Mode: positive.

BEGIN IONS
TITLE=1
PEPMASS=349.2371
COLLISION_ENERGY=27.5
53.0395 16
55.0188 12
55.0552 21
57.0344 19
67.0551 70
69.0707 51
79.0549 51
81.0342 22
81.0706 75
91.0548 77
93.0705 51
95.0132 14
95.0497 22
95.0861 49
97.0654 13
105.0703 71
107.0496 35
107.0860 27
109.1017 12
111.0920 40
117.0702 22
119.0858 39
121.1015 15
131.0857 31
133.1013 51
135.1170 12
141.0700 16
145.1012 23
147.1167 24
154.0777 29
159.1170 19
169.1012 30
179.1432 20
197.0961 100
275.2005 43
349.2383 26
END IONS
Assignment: The ion is C21H33O4+.
Annotated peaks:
- 349.2383 C21H33O4+ (precursor)
- 275.2005 C18H27O2+ (loss of C3H6O2)
- 179.1432 C12H19O+
- 169.1012 C13H13+
- 159.1170 C12H15+
- 154.0777 C12H10+•
- 147.1167 C11H15+
- 145.1012 C11H13+
- 141.0700 C11H9+
- 135.1170 C10H15+
- 133.1013 C10H13+
- 131.0857 C10H11+
- 121.1015 C9H13+
- 119.0858 C9H11+
- 117.0702 C9H9+
- 109.1017 C8H13+
- 107.0860 C8H11+
- 107.0496 C7H7O+
- 105.0703 C8H9+
- 97.0654 C6H9O+
- 95.0861 C7H11+
- 95.0497 C6H7O+
- 95.0132 C5H3O2+
- 93.0705 C7H9+
- 91.0548 C7H7+
- 81.0706 C6H9+
- 81.0342 C5H5O+
- 79.0549 C6H7+
- 69.0707 C5H9+
- 67.0551 C5H7+
- 57.0344 C3H5O+
- 55.0552 C4H7+
- 55.0188 C3H3O+
- 53.0395 C4H5+
Candidates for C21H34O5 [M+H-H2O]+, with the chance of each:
- CCC=CCC1C(=O)C=CC1CCCCCCCC(=O)OCC(O)CO 38%
- something else 62%

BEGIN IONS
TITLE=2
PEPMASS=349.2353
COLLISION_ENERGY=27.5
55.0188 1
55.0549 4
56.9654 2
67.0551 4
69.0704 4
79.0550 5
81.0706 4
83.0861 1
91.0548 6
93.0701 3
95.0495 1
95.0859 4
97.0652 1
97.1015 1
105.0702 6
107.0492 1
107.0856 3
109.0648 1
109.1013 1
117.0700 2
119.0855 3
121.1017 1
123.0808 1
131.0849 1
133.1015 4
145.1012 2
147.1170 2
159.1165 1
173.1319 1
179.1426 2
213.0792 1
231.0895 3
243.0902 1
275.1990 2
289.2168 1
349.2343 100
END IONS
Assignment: Low-mass fragments fit 147.1170 C11H15+, 145.1012 C11H13+, 133.1015 C10H13+, 123.0808 C8H11O+, 121.1017 C9H13+, 119.0855 C9H11+, 117.0700 C9H9+, 109.1013 C8H13+, 109.0648 C7H9O+, 107.0856 C8H11+, 107.0492 C7H7O+, 105.0702 C8H9+, 97.1015 C7H13+, 97.0652 C6H9O+, 95.0859 C7H11+, 95.0495 C6H7O+, 93.0701 C7H9+, 91.0548 C7H7+, 83.0861 C6H11+, 69.0704 C5H9+. Possible markers: 91.0548 (benzyl or tropylium).

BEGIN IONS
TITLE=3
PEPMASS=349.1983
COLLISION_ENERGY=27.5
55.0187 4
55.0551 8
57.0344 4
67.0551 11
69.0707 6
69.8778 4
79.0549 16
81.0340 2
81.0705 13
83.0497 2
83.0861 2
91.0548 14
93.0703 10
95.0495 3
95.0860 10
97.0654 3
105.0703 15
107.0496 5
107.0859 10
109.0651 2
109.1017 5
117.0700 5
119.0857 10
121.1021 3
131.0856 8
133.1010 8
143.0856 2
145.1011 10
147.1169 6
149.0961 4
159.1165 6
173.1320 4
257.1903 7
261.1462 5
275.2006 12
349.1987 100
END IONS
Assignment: C18H30NaO5+; most likely C18H30O5 as [M+Na]+. No structure assigned.
Annotated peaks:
- 349.1987 C18H30NaO5+ (precursor)
- 275.2006 C18H27O2+ (loss of H3NaO3)
- 261.1462 C14H22NaO3+ (loss of C4H8O2)
- 257.1903 C18H25O+ (loss of H5NaO4)
- 173.1320 C13H17+
- 159.1165 C12H15+
- 149.0961 C10H13O+
- 147.1169 C11H15+
- 145.1011 C11H13+
- 143.0856 C11H11+
- 133.1010 C10H13+
- 131.0856 C10H11+
- 121.1021 C9H13+
- 119.0857 C9H11+
- 117.0700 C9H9+
- 109.1017 C8H13+
- 109.0651 C7H9O+
- 107.0859 C8H11+
- 107.0496 C7H7O+
- 105.0703 C8H9+
- 97.0654 C6H9O+
- 95.0860 C7H11+
- 95.0495 C6H7O+
- 93.0703 C7H9+
- 91.0548 C7H7+
- 83.0861 C6H11+
- 83.0497 C5H7O+
- 81.0705 C6H9+
- 81.0340 C5H5O+
- 79.0549 C6H7+
- 69.0707 C5H9+
- 67.0551 C5H7+
- 57.0344 C3H5O+
- 55.0551 C4H7+
- 55.0187 C3H3O+

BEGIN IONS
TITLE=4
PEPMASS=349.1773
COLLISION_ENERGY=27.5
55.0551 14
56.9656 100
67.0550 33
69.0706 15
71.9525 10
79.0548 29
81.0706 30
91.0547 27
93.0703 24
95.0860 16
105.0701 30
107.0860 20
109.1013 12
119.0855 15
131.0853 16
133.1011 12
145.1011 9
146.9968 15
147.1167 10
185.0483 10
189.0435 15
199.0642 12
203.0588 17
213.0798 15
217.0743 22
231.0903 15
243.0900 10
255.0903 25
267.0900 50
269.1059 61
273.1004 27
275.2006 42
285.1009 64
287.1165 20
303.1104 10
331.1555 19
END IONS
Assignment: Likely metal adduct ion.

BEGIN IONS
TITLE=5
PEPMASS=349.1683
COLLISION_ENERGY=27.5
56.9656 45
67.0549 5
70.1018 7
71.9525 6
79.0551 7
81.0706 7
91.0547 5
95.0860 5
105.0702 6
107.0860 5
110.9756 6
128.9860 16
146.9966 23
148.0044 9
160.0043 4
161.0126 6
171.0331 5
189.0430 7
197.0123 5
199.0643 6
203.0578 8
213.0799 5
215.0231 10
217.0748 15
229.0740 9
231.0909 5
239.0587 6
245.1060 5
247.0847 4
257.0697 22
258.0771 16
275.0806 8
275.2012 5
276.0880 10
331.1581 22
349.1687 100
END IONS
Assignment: Likely metal adduct ion.

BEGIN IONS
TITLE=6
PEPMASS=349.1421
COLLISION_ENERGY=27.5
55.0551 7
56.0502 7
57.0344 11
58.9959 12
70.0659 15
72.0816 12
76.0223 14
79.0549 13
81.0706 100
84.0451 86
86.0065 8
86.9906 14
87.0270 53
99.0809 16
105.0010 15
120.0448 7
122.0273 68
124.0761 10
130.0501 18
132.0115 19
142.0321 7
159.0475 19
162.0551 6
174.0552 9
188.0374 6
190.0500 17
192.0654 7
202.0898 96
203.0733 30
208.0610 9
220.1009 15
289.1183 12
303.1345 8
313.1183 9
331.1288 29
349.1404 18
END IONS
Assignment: C14H25N2O6S+; most likely C14H24N2O6S as [M+H]+. No structure assigned. Likely class: Carboxylic acids and derivatives.
Annotated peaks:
- 349.1404 C14H25N2O6S+ (precursor)
- 220.1009 C9H18NO3S+
- 203.0733 C9H15O3S+
- 202.0898 C9H16NO2S+
- 190.0500 C10H8NO3+
- 188.0374 C7H10NO3S+
- 174.0552 C10H8NO2+
- 162.0551 C9H8NO2+
- 159.0475 C7H11O2S+
- 142.0321 C6H8NOS+
- 132.0115 C4H6NO2S+
- 130.0501 C5H8NO3+
- 124.0761 C7H10NO+
- 122.0273 C3H8NO2S+
- 120.0448 C7H6NO+
- 105.0010 C3H5O2S+
- 99.0809 C6H11O+
- 87.0270 C4H7S+
- 86.9906 C3H3OS+
- 86.0065 C3H4NS+
- 84.0451 C4H6NO+
- 81.0706 C6H9+
- 79.0549 C6H7+
- 76.0223 C2H6NS+
- 72.0816 C4H10N+
- 70.0659 C4H8N+
- 58.9959 C2H3S+
- 57.0344 C3H5O+
- 56.0502 C3H6N+
- 55.0551 C4H7+

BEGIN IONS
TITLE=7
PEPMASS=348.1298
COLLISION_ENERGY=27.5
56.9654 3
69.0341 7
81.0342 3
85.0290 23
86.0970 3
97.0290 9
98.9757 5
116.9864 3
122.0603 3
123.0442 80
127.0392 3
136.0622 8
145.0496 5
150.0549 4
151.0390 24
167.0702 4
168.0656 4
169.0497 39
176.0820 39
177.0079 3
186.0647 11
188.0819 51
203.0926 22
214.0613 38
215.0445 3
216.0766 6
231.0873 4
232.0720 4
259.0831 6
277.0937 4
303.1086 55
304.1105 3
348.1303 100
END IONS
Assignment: Losses from the precursor: CH3NO to 303.1086. Low-mass fragments fit 169.0497 C8H9O4+, 145.0496 C6H9O4+, 136.0622 C5H6N5+, 123.0442 C7H7O2+, 97.0290 C5H5O2+, 85.0290 C4H5O2+. Candidate ion formulas, none certain: C15H18N5O5+ (score 0.20, explains 90%).

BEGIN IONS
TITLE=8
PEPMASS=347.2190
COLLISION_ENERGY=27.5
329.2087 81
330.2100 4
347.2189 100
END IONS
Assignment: Tentative composition C19H32NaO4+.
Annotated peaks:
- 347.2189 C19H32NaO4+ (precursor)
- 329.2087 C19H30NaO3+ (loss of H2O)

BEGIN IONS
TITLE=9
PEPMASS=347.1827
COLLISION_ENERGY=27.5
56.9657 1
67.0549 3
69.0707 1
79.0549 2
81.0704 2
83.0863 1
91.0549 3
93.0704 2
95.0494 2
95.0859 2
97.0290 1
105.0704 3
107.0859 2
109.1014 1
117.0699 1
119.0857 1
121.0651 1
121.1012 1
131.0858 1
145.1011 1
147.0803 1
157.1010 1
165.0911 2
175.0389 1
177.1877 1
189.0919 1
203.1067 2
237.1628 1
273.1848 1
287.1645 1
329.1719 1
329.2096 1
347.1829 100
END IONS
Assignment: Tentative composition C18H28NaO5+.
Annotated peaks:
- 347.1829 C18H28NaO5+ (precursor)
- 287.1645 C18H23O3+ (loss of H5NaO2)
- 273.1848 C18H25O2+ (loss of H3NaO3)
- 203.1067 C13H15O2+
- 189.0919 C12H13O2+
- 175.0389 C10H7O3+
- 165.0911 C10H13O2+
- 157.1010 C12H13+
- 147.0803 C10H11O+
- 145.1011 C11H13+
- 131.0858 C10H11+
- 121.1012 C9H13+
- 121.0651 C8H9O+
- 119.0857 C9H11+
- 117.0699 C9H9+
- 109.1014 C8H13+
- 107.0859 C8H11+
- 105.0704 C8H9+
- 97.0290 C5H5O2+
- 95.0859 C7H11+
- 95.0494 C6H7O+
- 93.0704 C7H9+
- 91.0549 C7H7+
- 83.0863 C6H11+
- 81.0704 C6H9+
- 79.0549 C6H7+
- 69.0707 C5H9+
- 67.0549 C5H7+

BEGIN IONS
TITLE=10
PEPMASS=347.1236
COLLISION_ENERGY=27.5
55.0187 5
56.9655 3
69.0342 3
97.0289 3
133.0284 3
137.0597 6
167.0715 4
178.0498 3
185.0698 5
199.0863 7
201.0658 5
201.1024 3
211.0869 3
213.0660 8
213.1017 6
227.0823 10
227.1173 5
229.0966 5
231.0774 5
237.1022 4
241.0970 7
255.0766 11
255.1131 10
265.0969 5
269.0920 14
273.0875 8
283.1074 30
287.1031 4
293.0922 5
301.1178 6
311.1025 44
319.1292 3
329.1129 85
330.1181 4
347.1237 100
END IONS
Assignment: C17H19N2O6+; most likely C17H18N2O6 as [M+H]+. No structure assigned.
Annotated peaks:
- 347.1237 C17H19N2O6+ (precursor)
- 329.1129 C17H17N2O5+ (loss of H2O)
- 311.1025 C17H15N2O4+ (loss of 2 H2O)
- 293.0922 C17H13N2O3+ (loss of 3 H2O)
- 287.1031 C15H15N2O4+ (loss of C2H4O2)
- 283.1074 C16H15N2O3+ (loss of CH2O2 + H2O)
- 273.0875 C14H13N2O4+ (loss of C3H6O2)
- 269.0920 C15H13N2O3+ (loss of C2H6O3)
- 265.0969 C16H13N2O2+ (loss of CH6O4)
- 255.1131 C15H15N2O2+ (loss of C2H4O4)
- 255.0766 C14H11N2O3+ (loss of C3H8O3)
- 241.0970 C14H13N2O2+
- 237.1022 C15H13N2O+
- 231.0774 C12H11N2O3+
- 227.0823 C13H11N2O2+
- 213.1017 C13H13N2O+
- 213.0660 C12H9N2O2+
- 201.0658 C11H9N2O2+
- 199.0863 C12H11N2O+
- 167.0715 C9H11O3+
- 137.0597 C8H9O2+
- 55.0187 C3H3O+
Candidates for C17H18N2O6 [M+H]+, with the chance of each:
- O=Cc1cc(CCC(=O)O)c(Cc2[nH]c(C=O)cc2CCC(=O)O)[nH]1 20%
- something else 80%

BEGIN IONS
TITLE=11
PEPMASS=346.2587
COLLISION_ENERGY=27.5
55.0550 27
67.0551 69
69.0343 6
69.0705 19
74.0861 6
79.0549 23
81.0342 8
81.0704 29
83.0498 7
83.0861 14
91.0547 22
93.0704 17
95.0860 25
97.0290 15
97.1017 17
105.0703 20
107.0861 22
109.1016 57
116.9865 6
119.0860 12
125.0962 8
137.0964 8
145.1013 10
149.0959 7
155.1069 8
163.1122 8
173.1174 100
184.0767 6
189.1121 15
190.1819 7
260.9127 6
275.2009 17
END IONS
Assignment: C18H36NO5+; most likely C18H32O5 as [M+NH4]+. No structure assigned. Likely class: Fatty Acyls.
Annotated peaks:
- 275.2009 C18H27O2+ (loss of H9NO3)
- 189.1121 C9H17O4+
- 173.1174 C9H17O3+
- 163.1122 C11H15O+
- 155.1069 C9H15O2+
- 149.0959 C10H13O+
- 145.1013 C11H13+
- 137.0964 C9H13O+
- 125.0962 C8H13O+
- 119.0860 C9H11+
- 109.1016 C8H13+
- 107.0861 C8H11+
- 105.0703 C8H9+
- 97.1017 C7H13+
- 97.0290 C5H5O2+
- 95.0860 C7H11+
- 93.0704 C7H9+
- 91.0547 C7H7+
- 83.0861 C6H11+
- 83.0498 C5H7O+
- 81.0704 C6H9+
- 81.0342 C5H5O+
- 79.0549 C6H7+
- 69.0705 C5H9+
- 69.0343 C4H5O+
- 67.0551 C5H7+
- 55.0550 C4H7+

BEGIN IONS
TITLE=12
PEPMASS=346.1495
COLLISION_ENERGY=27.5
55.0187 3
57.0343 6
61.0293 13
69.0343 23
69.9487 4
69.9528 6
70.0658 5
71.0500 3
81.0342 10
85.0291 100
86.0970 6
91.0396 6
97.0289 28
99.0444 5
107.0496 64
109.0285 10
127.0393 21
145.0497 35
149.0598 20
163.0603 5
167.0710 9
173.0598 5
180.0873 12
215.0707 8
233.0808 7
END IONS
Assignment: [M+NH4]+ of C15H20O8; a weak lead is O=C(O)CCc1ccc(OC2OC(CO)C(O)C(O)C2O)cc1 or something close to it. Likely class: Organooxygen compounds.
Annotated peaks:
- 233.0808 C13H13O4+
- 215.0707 C13H11O3+
- 180.0873 C6H14NO5+
- 173.0598 C11H9O2+
- 167.0710 C9H11O3+
- 163.0603 C6H11O5+
- 149.0598 C9H9O2+
- 145.0497 C6H9O4+
- 127.0393 C6H7O3+
- 109.0285 C6H5O2+
- 107.0496 C7H7O+
- 99.0444 C5H7O2+
- 97.0289 C5H5O2+
- 91.0396 C3H7O3+
- 85.0291 C4H5O2+
- 81.0342 C5H5O+
- 69.0343 C4H5O+
- 61.0293 C2H5O2+
- 57.0343 C3H5O+
Candidates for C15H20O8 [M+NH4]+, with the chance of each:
- O=C(O)CCc1ccc(OC2OC(CO)C(O)C(O)C2O)cc1 63%
- COC(=O)Cc1ccc(OC2OC(CO)C(O)C(O)C2O)cc1 4%
- something else 33%

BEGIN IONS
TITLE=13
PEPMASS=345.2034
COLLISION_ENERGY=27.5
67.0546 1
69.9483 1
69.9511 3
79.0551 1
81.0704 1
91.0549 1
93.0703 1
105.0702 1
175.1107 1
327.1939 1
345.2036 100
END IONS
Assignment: Tentative composition C19H30NaO4+.
Annotated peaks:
- 345.2036 C19H30NaO4+ (precursor)
- 327.1939 C19H28NaO3+ (loss of H2O)
- 105.0702 C8H9+
- 93.0703 C7H9+
- 91.0549 C7H7+
- 81.0704 C6H9+
- 79.0551 C6H7+
- 67.0546 C5H7+

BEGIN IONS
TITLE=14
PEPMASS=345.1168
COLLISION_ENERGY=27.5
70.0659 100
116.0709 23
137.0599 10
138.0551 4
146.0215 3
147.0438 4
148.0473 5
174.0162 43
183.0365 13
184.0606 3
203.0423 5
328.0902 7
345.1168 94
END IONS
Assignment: Low-mass fragments fit 137.0599 C8H9O2+, 116.0709 C5H10NO2+.

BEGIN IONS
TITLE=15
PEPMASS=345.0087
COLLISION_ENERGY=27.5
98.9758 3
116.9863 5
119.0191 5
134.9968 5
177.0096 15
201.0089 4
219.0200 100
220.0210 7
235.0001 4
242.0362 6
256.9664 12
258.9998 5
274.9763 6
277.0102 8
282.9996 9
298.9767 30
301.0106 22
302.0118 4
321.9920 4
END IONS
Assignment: Likely metal adduct ion.

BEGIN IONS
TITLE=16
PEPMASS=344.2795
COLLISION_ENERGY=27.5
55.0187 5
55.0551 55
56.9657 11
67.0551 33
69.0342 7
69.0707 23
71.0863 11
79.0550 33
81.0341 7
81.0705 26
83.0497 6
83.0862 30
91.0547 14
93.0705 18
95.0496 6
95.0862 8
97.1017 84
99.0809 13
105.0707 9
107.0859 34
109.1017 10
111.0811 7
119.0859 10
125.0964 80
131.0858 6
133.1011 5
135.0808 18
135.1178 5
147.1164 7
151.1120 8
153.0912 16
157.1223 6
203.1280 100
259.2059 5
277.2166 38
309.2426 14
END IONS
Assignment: C19H38NO4+; most likely C19H34O4 as [M+NH4]+. No structure assigned. Likely class: Fatty Acyls.
Annotated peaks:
- 309.2426 C19H33O3+ (loss of H2O + NH3)
- 277.2166 C18H29O2+ (loss of CH9NO2)
- 259.2059 C18H27O+ (loss of CH11NO3)
- 203.1280 C10H19O4+
- 157.1223 C9H17O2+
- 153.0912 C9H13O2+
- 151.1120 C10H15O+
- 147.1164 C11H15+
- 135.1178 C10H15+
- 135.0808 C9H11O+
- 133.1011 C10H13+
- 131.0858 C10H11+
- 125.0964 C8H13O+
- 119.0859 C9H11+
- 111.0811 C7H11O+
- 109.1017 C8H13+
- 107.0859 C8H11+
- 105.0707 C8H9+
- 99.0809 C6H11O+
- 97.1017 C7H13+
- 95.0862 C7H11+
- 95.0496 C6H7O+
- 93.0705 C7H9+
- 91.0547 C7H7+
- 83.0862 C6H11+
- 83.0497 C5H7O+
- 81.0705 C6H9+
- 81.0341 C5H5O+
- 79.0550 C6H7+
- 71.0863 C5H11+
- 69.0707 C5H9+
- 69.0342 C4H5O+
- 67.0551 C5H7+
- 55.0551 C4H7+
- 55.0187 C3H3O+

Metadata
Study organism: Artocarpus heterophyllus
Acquired on: Q Exactive
Dataset: Reference metabolome of Artocarpus heterophyllus, several tissues, redundant spectra removed
